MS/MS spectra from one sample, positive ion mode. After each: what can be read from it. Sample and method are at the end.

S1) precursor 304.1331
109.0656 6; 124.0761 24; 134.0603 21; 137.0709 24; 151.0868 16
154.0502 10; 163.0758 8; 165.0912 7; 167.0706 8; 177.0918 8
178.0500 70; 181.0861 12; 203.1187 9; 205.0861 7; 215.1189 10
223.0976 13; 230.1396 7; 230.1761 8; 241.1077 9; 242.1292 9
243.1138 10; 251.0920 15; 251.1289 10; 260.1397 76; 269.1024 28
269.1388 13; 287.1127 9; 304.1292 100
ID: Fragments with one fitting formula: 109.0656 C7H9O+. No formula scored well. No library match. Eluted at 2.9 min.

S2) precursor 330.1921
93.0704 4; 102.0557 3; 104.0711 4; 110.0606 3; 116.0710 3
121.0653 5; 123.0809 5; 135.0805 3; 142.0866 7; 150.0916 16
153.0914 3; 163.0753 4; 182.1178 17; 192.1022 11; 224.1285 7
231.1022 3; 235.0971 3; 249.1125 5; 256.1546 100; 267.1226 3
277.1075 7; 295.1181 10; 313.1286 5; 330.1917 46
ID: Ranked ion formulas (unconfirmed): C16H28NO6+ 0.59. If C16H28NO6+: peaks explained: 256.1546 C13H22NO4+, 249.1125 C14H17O4+, 224.1285 C12H18NO3+, 182.1178 C10H16NO2+, 150.0916 C9H12NO+, 123.0809 C8H11O+, 121.0653 C8H9O+, 93.0704 C7H9+. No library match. Eluted at 3.2 min.

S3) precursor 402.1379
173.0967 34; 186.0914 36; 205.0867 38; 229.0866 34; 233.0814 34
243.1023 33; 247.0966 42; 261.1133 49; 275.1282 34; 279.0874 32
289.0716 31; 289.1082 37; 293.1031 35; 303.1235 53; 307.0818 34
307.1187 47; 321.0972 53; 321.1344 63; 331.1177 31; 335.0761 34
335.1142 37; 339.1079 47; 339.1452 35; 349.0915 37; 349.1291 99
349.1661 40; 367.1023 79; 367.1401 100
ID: The ion is C17H24NO10+. Estimated probability 0.99. Eluted at 3.3 min.
Peak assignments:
- m/z 367.1023 C17H19O9+ loss of H2O + NH3
- m/z 349.0915 C17H17O8+ loss of 2 H2O + NH3
- m/z 339.1079 C16H19O8+ loss of CH5NO2
- m/z 335.0761 C16H15O8+ loss of CH9NO2
- m/z 321.0972 C16H17O7+ loss of CH7NO3
- m/z 307.1187 C16H19O6+ loss of CH5NO4
- m/z 307.0818 C15H15O7+ loss of C2H9NO3
- m/z 293.1031 C15H17O6+ loss of C2H7NO4
- m/z 289.1082 C16H17O5+ loss of CH7NO5
- m/z 289.0716 C15H13O6+ loss of C2H11NO4
- m/z 279.0874 C14H15O6+ loss of C3H9NO4
- m/z 275.1282 C16H19O4+ loss of CH5NO6
- m/z 261.1133 C15H17O4+ loss of C2H7NO6
- m/z 247.0966 C14H15O4+ loss of C3H9NO6
- m/z 243.1023 C15H15O3+ loss of C2H9NO7
- m/z 233.0814 C13H13O4+ loss of C4H11NO6
- m/z 229.0866 C14H13O3+ loss of C3H11NO7
- m/z 205.0867 C12H13O3+ loss of C5H11NO7
- m/z 186.0914 C12H12NO+
- m/z 173.0967 C12H13O+

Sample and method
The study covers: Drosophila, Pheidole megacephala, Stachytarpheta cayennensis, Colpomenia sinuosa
MS platform: Q Exactive
Sample: latitude and longitude as deposited: 21.63 N, 158.05 W; method: C18 reverse phase, positive mode, Q Exactive; extract: methanol (100%); material: seawater dissolved organic matter
Study: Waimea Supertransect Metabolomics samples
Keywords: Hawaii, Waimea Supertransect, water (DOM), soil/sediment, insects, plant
